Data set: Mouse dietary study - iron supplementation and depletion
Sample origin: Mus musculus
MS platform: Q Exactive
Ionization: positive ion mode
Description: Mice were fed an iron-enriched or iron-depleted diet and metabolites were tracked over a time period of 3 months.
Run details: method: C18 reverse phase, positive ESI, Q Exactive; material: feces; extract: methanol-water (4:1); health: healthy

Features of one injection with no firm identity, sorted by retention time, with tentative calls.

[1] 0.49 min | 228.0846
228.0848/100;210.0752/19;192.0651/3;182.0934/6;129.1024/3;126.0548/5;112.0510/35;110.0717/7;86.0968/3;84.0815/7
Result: Likely formula C8H15NO5 ([M+Na]+, ion C8H15NNaO5+).

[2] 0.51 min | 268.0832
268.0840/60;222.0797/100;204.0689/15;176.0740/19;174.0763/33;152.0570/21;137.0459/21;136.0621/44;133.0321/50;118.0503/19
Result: By mass alone: 136.0621 C5H6N5+, 118.0503 C4H8NO3+. Possible markers: 136.0621 (protonated adenine).

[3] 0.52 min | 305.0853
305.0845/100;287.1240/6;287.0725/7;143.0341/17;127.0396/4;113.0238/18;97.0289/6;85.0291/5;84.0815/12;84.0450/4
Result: By mass alone: 127.0396 C6H7O3+, 113.0238 C5H5O3+, 97.0289 C5H5O2+, 85.0291 C4H5O2+, 84.0815 C5H10N+, 84.0450 C4H6NO+. Possible markers: 84.0815 (lysine or pipecolate immonium), 84.0450 (glutamate or glutamine fragment).

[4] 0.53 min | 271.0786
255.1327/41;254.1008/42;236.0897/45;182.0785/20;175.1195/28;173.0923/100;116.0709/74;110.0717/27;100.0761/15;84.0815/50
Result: By mass alone: 116.0709 C5H10NO2+, 100.0761 C5H10NO+.

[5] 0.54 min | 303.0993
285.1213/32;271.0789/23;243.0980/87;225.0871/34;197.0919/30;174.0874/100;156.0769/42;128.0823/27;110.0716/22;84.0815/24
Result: By mass alone: 110.0716 C5H8N3+, 84.0815 C5H10N+. Possible markers: 110.0716 (histidine immonium), 84.0815 (lysine or pipecolate immonium).

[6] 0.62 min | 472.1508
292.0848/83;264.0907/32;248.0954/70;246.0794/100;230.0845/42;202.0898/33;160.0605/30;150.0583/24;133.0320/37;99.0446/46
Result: By mass alone: 99.0446 C5H7O2+.

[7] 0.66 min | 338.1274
338.1283/25 [C13H24NO7S+ precursor];320.1175/34 [C13H22NO6S+ (loss of H2O)];302.1057/38 [C13H20NO5S+ (loss of 2 H2O)];284.0951/19 [C13H18NO4S+ (loss of 3 H2O)];272.0958/27 [C12H18NO4S+ (loss of CH6O3)];188.0743/100 [C8H14NO2S+];171.0654/40 [C8H11O4+];150.0586/44 [C5H12NO2S+];133.0322/39 [C5H9O2S+];84.0814/20 [C5H10N+]
Result: Tentative composition C13H24NO7S+. Estimated probability 0.73.

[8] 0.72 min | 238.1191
238.1187/41 [C11H16N3O3+ precursor];195.1131/100 [C10H15N2O2+ (loss of HNCO)];167.1182/20 [C9H15N2O+ (loss of C2HNO2)];141.0658/7 [C6H9N2O2+ (loss of C5H7NO)];125.0714/8 [C6H9N2O+];123.0556/66 [C6H7N2O+];116.0710/12 [C5H10NO2+];98.0606/9 [C5H8NO+];86.0971/13 [C5H12N+];84.0815/6 [C5H10N+]
Result: Likely formula C11H15N3O3 ([M+H]+, ion C11H16N3O3+). Estimated probability 0.81.
Candidates for C11H15N3O3 [M+H]+, with the chance of each: O=C(O)C1CCCN1C(=O)CCc1c[nH]cn1 (in silico) (20%); none of these (80%)
